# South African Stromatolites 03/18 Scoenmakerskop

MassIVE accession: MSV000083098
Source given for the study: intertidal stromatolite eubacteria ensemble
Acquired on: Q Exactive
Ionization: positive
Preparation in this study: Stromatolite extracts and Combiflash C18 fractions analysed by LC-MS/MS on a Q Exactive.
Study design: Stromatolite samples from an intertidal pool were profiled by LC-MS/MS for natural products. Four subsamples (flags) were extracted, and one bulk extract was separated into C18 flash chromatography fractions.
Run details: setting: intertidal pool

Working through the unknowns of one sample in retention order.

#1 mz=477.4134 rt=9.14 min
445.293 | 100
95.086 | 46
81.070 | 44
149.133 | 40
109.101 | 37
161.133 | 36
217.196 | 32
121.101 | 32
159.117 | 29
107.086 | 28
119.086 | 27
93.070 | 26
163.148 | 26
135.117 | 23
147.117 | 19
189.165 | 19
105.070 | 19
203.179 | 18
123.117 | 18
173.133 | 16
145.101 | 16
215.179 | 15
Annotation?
Low-mass fragments fit 149.133 C11H17+, 95.086 C7H11+, 81.070 C6H9+.

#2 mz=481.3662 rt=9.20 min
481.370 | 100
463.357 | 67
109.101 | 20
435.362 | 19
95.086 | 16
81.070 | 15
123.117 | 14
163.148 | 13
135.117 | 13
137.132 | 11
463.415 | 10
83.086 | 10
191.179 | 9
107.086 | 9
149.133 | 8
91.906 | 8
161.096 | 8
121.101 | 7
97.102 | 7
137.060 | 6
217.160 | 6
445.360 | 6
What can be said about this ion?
Precursor loses H2O to 463.357, CH2O2 to 435.362. Low-mass fragments fit 109.101 C8H13+, 95.086 C7H11+, 81.070 C6H9+. Ranked ion formulas (unconfirmed): C30H50NaO3+ (84% of fragment height).

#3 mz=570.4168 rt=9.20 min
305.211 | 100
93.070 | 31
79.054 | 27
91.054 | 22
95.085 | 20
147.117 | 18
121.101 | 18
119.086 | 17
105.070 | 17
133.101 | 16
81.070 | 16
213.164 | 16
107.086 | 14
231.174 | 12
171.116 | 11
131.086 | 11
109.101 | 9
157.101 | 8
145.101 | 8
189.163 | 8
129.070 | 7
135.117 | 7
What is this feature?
Assigned ions: 305.211 C19H29O3+, 93.070 C7H9+, 79.054 C6H7+. Tentative composition C35H56NO5+.

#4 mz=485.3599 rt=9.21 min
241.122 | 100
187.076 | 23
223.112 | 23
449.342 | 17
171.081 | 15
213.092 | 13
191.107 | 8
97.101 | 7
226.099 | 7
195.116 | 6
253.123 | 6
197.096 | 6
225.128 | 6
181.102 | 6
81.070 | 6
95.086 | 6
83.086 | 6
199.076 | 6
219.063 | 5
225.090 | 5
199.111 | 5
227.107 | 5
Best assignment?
Tentative composition C29H50NaO4+. This ion alone may not settle the call.

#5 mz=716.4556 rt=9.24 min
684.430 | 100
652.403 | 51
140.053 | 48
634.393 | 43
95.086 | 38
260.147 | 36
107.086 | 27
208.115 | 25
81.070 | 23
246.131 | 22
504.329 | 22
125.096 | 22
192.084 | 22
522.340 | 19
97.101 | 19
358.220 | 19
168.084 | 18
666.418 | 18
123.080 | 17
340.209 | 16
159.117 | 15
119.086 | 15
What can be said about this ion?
Precursor loses CH4O to 684.430. Low-mass fragments fit 107.086 C8H11+, 95.086 C7H11+, 81.070 C6H9+.

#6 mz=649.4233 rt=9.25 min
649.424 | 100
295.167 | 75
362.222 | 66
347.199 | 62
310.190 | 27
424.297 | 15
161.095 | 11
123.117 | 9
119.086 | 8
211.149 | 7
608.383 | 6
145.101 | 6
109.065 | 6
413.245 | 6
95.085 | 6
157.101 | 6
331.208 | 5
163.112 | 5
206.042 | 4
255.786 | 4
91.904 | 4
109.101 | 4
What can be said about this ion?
Low-mass fragments fit 145.101 C11H13+, 123.117 C9H15+, 119.086 C9H11+.

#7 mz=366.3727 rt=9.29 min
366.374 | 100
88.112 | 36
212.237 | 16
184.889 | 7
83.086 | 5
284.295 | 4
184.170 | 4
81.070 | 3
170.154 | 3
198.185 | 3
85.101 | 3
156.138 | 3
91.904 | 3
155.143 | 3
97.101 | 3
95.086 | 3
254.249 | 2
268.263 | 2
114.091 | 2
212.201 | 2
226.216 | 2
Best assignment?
Assigned ions: 212.237 C14H30N+, 88.112 C5H14N+, 83.086 C6H11+. Likely formula C24H47NO ([M+H]+, ion C24H48NO+). Class: Fatty Acyls. Estimated probability 0.88.
Chance of each structure for C24H47NO [M+H]+: N-pentylnonadec-9-enamide, CCCCCCCCCC=CCCCCCCCC(=O)NCCCCC (0.46); amylamine-C19:1, CCCCCCCCC=CCCCCCCCCC(=O)NCCCCC (0.11); N-[(Z)-octadec-9-enyl]hexanamide, CCCCCCCCC=CCCCCCCCCNC(=O)CCCCC (0.03); none of these (0.40)

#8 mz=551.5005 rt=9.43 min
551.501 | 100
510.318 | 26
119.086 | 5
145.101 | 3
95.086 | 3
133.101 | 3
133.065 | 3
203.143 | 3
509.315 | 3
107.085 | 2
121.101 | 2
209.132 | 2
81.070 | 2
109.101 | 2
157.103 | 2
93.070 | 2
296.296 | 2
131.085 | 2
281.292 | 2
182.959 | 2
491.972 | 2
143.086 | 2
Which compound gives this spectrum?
Low-mass fragments fit 145.101 C11H13+, 119.086 C9H11+, 95.086 C7H11+.

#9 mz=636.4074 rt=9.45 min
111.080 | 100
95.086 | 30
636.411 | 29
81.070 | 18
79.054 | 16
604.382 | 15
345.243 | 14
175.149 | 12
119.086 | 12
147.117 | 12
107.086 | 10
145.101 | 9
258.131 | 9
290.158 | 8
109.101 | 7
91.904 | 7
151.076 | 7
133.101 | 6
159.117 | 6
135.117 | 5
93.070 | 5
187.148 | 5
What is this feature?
Precursor loses CH4O to 604.382. Low-mass fragments fit 111.080 C7H11O+, 95.086 C7H11+, 81.070 C6H9+.

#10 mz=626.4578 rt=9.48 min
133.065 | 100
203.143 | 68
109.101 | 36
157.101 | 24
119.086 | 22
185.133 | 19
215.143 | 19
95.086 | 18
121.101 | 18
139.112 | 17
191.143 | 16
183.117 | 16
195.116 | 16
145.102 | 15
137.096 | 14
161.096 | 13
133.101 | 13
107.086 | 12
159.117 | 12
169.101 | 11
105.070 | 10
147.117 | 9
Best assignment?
Peaks explained: 203.143 C14H19O+, 133.065 C9H9O+, 109.101 C8H13+. Tentative composition C42H60NO3+. Estimated probability 0.58.

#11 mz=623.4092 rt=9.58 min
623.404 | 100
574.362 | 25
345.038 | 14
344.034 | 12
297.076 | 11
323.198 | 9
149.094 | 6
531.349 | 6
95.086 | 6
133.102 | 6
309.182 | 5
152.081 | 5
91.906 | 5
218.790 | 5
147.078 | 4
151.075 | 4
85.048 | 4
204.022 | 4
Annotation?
Low-mass fragments fit 133.102 C10H13+, 95.086 C7H11+.

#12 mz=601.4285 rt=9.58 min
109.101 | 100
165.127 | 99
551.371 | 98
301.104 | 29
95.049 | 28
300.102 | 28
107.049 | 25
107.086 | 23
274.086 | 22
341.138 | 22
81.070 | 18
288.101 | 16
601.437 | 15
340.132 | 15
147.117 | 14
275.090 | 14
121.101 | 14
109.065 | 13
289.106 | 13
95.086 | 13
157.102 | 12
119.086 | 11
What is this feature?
Tentative composition C40H57O4+. A better scan would help confirm this. Estimated probability 0.76.

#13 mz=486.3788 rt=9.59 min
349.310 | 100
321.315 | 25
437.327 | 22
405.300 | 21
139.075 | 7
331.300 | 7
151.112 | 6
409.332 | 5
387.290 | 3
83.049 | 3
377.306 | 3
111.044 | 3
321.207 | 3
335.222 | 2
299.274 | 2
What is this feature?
Fragments: 437.327 C26H45O5+, 349.310 C23H41O2+, 321.315 C22H41O+. Tentative composition C27H52NO6+. Estimated probability 0.59.

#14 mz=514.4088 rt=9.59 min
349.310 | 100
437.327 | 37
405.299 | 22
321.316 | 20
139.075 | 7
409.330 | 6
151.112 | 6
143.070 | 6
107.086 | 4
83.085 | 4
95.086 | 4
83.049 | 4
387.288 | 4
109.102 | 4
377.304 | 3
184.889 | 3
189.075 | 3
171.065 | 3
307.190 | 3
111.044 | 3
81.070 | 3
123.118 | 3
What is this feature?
Low-mass fragments fit 151.112 C10H15O+, 143.070 C7H11O3+.

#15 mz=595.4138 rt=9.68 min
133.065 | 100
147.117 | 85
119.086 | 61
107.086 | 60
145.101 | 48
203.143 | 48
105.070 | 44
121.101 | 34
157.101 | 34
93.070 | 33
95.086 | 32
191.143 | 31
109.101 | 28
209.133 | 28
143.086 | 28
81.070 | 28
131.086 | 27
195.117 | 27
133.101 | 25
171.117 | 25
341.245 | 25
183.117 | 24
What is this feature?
Tentative composition C41H55O3+. Estimated probability 0.58.

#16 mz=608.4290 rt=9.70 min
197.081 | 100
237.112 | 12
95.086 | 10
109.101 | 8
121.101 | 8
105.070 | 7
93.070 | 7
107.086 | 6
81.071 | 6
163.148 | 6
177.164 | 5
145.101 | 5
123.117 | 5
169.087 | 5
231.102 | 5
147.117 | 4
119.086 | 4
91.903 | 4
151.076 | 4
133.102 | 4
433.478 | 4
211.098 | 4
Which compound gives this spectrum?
Ranked ion formulas (unconfirmed): C31H63NO8P+ (97% of fragment height). If right, neutral C31H62NO8P, [M+H]+. Assuming C31H63NO8P+: main product ions: 237.112 C13H17O4+, 197.081 C10H13O4+, 95.086 C7H11+.

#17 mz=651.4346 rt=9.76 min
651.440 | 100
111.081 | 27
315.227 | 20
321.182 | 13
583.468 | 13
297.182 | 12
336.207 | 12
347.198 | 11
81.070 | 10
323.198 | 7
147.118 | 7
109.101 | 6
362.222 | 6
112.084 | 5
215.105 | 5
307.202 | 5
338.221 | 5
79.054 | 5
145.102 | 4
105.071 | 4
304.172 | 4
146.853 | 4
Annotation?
Low-mass fragments fit 111.081 C7H11O+, 109.101 C8H13+, 81.070 C6H9+.

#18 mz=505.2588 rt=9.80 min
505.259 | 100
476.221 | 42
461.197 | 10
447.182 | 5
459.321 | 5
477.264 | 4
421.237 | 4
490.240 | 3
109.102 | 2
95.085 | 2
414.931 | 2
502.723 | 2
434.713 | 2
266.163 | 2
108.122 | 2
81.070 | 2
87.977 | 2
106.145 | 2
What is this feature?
Ranked ion formulas (unconfirmed): C31H37O6+ (59% of fragment height). Assuming C31H37O6+: main product ions: 477.264 C30H37O5+, 461.197 C28H29O6+, 447.182 C27H27O6+, 421.237 C27H33O4+.

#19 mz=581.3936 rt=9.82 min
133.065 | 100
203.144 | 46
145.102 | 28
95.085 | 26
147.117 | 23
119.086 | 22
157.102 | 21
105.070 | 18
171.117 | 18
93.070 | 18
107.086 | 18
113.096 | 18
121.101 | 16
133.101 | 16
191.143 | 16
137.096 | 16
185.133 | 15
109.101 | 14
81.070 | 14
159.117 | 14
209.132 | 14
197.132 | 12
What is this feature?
Low-mass fragments fit 147.117 C11H15+, 145.102 C11H13+, 95.085 C7H11+. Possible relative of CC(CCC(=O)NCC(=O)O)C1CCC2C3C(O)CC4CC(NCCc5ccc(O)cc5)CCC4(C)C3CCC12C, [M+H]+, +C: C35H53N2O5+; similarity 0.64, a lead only.

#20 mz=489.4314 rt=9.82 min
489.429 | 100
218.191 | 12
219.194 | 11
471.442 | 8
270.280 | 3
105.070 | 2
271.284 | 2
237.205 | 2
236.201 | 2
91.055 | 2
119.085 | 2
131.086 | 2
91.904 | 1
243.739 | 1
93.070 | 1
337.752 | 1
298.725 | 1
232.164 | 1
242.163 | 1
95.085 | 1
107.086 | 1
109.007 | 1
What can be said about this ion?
Low-mass fragments fit 119.085 C9H11+, 105.070 C8H9+, 91.055 C7H7+. Often a marker: 91.055 (benzyl or tropylium); isomers are possible.

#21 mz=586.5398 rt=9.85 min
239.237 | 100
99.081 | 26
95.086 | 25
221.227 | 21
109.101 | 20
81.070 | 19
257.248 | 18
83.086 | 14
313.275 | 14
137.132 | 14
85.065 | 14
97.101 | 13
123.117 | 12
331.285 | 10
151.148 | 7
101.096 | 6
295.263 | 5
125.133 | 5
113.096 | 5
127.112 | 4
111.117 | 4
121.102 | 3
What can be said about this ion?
Peaks explained: 239.237 C16H31O+, 221.227 C16H29+, 99.081 C6H11O+, 95.086 C7H11+. Tentative composition C35H72NO5+.

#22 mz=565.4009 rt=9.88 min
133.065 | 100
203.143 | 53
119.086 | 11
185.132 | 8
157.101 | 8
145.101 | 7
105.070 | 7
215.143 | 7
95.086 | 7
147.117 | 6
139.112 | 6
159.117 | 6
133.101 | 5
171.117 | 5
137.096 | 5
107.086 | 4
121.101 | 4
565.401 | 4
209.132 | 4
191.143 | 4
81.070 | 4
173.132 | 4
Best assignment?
Low-mass fragments fit 157.101 C12H13+, 145.101 C11H13+, 119.086 C9H11+. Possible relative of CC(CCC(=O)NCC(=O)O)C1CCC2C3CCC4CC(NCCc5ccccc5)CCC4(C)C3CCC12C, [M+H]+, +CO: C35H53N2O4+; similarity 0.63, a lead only.
